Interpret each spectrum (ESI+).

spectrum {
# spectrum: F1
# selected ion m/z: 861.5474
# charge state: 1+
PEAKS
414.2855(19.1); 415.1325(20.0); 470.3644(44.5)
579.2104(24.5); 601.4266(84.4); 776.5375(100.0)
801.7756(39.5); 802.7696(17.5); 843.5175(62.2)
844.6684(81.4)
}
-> Tentative composition C45H82O13P+. This ion alone may not settle the call. Elutes at 15.4 min.

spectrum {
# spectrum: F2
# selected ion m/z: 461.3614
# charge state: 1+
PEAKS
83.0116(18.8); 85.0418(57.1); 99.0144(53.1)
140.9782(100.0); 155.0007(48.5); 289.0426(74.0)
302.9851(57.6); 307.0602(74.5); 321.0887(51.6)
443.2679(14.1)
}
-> The ion is C29H49O4+. This scan alone may not settle the call. Some main peaks are unassigned, so the spectrum may be mixed. Elutes at 16.0 min.

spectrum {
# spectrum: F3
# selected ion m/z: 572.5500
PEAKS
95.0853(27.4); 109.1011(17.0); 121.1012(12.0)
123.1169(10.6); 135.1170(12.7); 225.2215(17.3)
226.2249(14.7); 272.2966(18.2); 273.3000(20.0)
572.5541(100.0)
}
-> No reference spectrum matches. No confident formula. Small ions: 135.1170 C10H15+, 123.1169 C9H15+, 121.1012 C9H13+, 109.1011 C8H13+, 95.0853 C7H11+. Elutes at 16.0 min.

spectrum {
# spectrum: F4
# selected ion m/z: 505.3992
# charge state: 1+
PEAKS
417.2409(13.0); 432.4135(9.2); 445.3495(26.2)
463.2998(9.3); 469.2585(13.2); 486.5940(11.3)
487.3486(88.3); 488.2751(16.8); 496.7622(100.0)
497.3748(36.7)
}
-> Tentative composition C30H53N2O4+. This scan alone may not settle the call. Some main peaks are unassigned, so the spectrum may be mixed. Elutes at 15.8 min.

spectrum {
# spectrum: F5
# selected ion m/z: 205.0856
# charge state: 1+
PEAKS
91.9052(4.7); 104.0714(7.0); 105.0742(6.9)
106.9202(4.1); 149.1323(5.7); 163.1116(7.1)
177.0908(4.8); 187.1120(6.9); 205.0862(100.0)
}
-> Tentative composition C12H13O3+. This scan alone may not settle the call. Elutes at 15.4 min.

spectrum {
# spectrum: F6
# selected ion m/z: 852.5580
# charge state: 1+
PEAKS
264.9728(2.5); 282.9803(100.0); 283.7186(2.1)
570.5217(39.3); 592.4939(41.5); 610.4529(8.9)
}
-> Tentative composition C43H83NO13P+. This ion alone may not settle the call. Elutes at 15.5 min.

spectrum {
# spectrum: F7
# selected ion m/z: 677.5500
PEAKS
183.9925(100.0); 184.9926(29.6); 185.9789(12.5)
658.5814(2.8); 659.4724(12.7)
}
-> Reads as inorganic or metal-containing ion. This scan alone may not settle the call. Confidence 0.78. Elutes at 15.9 min.

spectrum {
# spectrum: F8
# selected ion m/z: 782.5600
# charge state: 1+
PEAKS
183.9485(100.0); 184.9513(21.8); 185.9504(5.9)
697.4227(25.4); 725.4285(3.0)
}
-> Tentative composition C44H79NO8P+. What was isolated is the M+2 isotope of that ion. Elutes at 16.1 min.

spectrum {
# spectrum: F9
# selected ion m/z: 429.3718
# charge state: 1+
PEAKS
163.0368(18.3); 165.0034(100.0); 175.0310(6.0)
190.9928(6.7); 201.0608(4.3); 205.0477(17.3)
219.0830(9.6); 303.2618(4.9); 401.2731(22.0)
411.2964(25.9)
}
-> The ion is C29H49O2+. This scan alone may not settle the call. Some main peaks are unassigned, so the spectrum may be mixed. Elutes at 15.8 min.

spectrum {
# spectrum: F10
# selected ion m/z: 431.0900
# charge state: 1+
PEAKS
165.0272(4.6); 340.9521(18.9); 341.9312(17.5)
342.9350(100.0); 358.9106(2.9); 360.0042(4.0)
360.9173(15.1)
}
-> Reads as inorganic or metal-containing ion. This scan alone may not settle the call. Confidence 0.78. Elutes at 16.2 min.

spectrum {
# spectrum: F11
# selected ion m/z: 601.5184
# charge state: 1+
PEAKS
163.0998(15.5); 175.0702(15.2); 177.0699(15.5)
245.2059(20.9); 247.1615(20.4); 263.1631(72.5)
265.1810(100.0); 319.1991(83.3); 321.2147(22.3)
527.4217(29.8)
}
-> Tentative composition C39H69O4+. Elutes at 15.3 min.

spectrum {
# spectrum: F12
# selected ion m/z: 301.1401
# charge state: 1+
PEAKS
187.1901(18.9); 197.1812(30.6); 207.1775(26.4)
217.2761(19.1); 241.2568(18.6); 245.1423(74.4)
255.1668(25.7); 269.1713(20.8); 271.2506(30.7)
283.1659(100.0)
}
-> The ion is C16H22NaO4+. This ion alone may not settle the call. Elutes at 16.1 min.

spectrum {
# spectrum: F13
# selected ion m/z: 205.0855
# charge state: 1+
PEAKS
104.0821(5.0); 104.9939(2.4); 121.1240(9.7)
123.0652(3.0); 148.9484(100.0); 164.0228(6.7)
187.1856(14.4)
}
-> Tentative composition C12H13O3+. Some main peaks are unassigned, so the spectrum may be mixed. Elutes at 15.8 min.

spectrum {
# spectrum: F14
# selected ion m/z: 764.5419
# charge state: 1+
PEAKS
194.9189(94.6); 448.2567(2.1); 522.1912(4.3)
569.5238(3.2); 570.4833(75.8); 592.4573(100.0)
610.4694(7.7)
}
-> Tentative composition C40H79NO10P+. This scan alone may not settle the call. Elutes at 16.0 min.

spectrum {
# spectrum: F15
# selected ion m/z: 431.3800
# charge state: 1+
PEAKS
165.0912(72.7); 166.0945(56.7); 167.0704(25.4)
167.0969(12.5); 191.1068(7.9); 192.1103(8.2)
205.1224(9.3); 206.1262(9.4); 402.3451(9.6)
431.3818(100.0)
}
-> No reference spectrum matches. No confident formula. Small ions: 167.0704 C9H11O3+, 165.0912 C10H13O2+. Elutes at 15.7 min.

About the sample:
Sample origin: Homo sapiens
Mass spectrometer: LTQ Velos ETD
Material: blood plasma
Clinical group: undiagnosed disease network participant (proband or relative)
Method: LC-MS/MS lipidomics, positive mode
Data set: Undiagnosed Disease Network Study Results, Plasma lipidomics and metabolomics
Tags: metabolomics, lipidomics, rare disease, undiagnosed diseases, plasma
